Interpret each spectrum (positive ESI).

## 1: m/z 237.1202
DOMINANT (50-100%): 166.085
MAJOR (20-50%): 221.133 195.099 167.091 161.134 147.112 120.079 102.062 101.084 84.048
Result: Composition C12H17N2O3+; not identified further. A better scan would help confirm this. tR 75 s.

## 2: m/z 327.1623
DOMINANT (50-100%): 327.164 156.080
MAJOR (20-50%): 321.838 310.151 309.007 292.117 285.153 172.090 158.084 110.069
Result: Neutral losses: C2H2O to 285.153. tR 47 s.

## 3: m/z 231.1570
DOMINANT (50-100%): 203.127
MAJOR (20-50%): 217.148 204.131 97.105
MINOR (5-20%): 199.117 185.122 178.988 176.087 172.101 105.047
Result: Composition C12H23O4+; not identified further. A better scan would help confirm this. Some main peaks are unassigned, so the spectrum may be mixed. tR 315 s.

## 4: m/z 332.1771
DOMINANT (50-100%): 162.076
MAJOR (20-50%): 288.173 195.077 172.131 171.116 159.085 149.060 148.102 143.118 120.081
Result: Ion formula probably C14H26N3O6+. A better scan would help confirm this. tR 147 s.
Assigned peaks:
120.081: C8H10N+
143.118: C7H15N2O+ (loss of C7H11NO5)
149.060: C9H9O2+ (loss of C5H17N3O4)
162.076: C6H12NO4+ (loss of C8H14N2O2)
171.116: C13H15+ (loss of CH11N3O6)

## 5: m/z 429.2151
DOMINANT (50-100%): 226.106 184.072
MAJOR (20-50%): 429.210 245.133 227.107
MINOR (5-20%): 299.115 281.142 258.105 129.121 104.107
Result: Fragments with one fitting formula: 104.107 C5H14NO+. Possible markers: 104.107 (choline). tR 157 s.

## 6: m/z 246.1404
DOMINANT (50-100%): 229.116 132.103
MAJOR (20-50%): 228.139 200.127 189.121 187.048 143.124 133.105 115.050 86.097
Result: Fragments with one fitting formula: 86.097 C5H12N+. Possible markers: 86.097 (leucine or isoleucine immonium). tR 58 s.

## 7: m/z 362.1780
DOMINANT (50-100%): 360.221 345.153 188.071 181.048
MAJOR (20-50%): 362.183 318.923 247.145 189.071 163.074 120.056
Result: Neutral losses: NH3 to 345.153. tR 125 s.

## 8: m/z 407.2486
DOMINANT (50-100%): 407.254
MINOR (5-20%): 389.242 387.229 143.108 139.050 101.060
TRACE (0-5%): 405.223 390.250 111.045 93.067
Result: No annotation. tR 269 s.

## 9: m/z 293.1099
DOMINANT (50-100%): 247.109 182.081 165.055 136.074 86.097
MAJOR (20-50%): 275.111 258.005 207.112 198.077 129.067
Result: Neutral losses: C3H2O3 to 207.112. Fragments with one fitting formula: 86.097 C5H12N+. Possible markers: 86.097 (leucine or isoleucine immonium). tR 106 s.

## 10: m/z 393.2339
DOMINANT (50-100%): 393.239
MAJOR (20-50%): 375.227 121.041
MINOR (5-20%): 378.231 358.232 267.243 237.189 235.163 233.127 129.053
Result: Neutral losses: H2O to 375.227. tR 284 s.

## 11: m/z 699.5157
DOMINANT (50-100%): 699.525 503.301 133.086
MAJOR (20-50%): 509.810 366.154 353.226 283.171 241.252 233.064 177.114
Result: Ion formula probably C36H75O12+. A better scan would help confirm this. tR 435 s.
Assigned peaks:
133.086: C6H13O3+
177.114: C8H17O4+
233.064: C9H13O7+
241.252: C16H33O+
283.171: C19H23O2+
503.301: C22H47O12+ (loss of C14H28)
699.525: C36H75O12+ precursor
Possible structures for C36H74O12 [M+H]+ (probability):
CCCCCCCCCCCCCCOCCOCCOCCOCCOCCOCCOCCOCCOCCOCCOCCO (0.13)
other (0.87)

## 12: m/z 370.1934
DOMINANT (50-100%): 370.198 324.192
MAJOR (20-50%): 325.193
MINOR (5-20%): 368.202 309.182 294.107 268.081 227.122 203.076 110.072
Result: Unknown. tR 133 s.

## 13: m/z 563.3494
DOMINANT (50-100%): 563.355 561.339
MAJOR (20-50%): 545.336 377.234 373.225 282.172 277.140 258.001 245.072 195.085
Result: Neutral losses: H2O to 545.336. Tentative formulas, best first: C31H51N2O5S+ (82% of fragment height). tR 296 s.

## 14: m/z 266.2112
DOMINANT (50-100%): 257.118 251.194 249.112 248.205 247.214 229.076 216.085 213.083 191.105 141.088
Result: Ion formula probably C14H29NNaO2+. This ion alone may not settle the call. tR 300 s.

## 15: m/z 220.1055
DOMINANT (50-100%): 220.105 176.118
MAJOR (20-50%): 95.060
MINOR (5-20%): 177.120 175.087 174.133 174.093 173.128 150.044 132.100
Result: Tentative formulas, best first: C11H14N3O2+ (66% of fragment height). tR 46 s.

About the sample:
Species: Homo sapiens
Instrument: maXis
Preparation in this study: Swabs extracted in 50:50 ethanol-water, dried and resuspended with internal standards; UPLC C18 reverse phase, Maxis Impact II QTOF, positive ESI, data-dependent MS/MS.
This injection: method: reverse phase C18, positive ESI, Maxis Impact II; material: skin swab, upper back; time: Week 4; clinical group: healthy
Title: Lululemon clothes study
Repository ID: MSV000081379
